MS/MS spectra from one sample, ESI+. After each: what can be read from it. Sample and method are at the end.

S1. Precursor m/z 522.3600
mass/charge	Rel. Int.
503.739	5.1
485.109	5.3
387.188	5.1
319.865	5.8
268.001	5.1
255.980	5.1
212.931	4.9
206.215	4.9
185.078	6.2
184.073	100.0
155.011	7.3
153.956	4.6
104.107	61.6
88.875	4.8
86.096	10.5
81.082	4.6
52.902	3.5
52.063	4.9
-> Small ions: 104.107 C5H14NO+, 86.096 C5H12N+. Eluted at 7.8 min.

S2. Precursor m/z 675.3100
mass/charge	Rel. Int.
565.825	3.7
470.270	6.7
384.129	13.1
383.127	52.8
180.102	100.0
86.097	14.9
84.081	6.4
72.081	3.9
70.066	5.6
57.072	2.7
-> Small ions: 86.097 C5H12N+, 84.081 C5H10N+, 70.066 C4H8N+. Eluted at 3.9 min.

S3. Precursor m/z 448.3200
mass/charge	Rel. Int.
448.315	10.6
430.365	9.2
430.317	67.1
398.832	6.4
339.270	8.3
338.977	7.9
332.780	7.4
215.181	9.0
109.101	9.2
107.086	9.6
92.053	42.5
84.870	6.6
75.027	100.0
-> Small ions: 109.101 C8H13+, 107.086 C8H11+. Eluted at 5.8 min.

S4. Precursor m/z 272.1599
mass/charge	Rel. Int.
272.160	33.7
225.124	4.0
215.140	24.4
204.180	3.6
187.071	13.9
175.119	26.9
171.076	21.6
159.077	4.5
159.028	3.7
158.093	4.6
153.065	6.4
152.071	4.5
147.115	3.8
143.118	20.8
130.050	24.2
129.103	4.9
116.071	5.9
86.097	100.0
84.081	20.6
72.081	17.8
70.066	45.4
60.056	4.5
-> Neutral losses: C5H7NO3 to 143.118. Ion formula probably C12H22N3O4+. Estimated probability 0.74. Eluted at 0.5 min.

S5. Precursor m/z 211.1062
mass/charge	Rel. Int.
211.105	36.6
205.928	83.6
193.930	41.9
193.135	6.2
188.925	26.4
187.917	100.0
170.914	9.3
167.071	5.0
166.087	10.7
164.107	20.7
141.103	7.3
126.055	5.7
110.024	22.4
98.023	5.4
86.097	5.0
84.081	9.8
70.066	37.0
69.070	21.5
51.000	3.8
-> Ion formula probably C8H16N2NaO3+. This ion alone may not settle the call. Much of the strong signal is not assigned to this ion. Eluted at 0.5 min.

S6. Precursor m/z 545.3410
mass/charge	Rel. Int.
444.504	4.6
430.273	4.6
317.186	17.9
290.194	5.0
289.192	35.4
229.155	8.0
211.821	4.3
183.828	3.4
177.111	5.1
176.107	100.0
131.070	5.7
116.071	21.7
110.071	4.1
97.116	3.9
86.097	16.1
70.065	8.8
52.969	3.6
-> Small ions: 131.070 C6H11O3+, 116.071 C5H10NO2+, 86.097 C5H12N+, 70.065 C4H8N+. Eluted at 3.7 min.

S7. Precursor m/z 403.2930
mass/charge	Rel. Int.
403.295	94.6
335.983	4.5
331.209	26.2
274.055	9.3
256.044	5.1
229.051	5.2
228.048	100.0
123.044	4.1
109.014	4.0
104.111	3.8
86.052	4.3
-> Composition C22H40N2NaO3+; not identified further. This ion alone may not settle the call. Eluted at 4.0 min.

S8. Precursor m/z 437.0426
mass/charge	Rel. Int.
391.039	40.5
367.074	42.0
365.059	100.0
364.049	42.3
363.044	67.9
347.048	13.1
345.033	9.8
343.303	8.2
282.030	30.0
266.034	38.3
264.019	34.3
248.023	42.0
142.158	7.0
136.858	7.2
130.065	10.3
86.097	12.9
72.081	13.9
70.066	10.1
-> Neutral losses: CH2O2 to 391.039, C2H2O3 to 363.044. Small ions: 130.065 C9H8N+, 86.097 C5H12N+, 72.081 C4H10N+, 70.066 C4H8N+. Candidate ion formulas, none certain: C12H13N4O14+ (score 0.24, explains 84%). Eluted at 2.2 min.

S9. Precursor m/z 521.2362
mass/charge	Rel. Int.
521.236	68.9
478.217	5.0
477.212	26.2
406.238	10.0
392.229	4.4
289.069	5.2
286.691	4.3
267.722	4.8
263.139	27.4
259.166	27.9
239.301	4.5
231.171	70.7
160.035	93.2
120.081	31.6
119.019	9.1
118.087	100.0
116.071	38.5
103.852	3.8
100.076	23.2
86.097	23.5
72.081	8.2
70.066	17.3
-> Small ions: 120.081 C8H10N+, 118.087 C5H12NO2+, 116.071 C5H10NO2+, 100.076 C5H10NO+, 86.097 C5H12N+. Eluted at 3.0 min.

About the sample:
Sample origin: Mus musculus
Mass spectrometer: Q Exactive
Method: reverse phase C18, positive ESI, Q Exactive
Extract: methanol-water (1:1)
Title: ABX 3D Mouse Plates 1-16
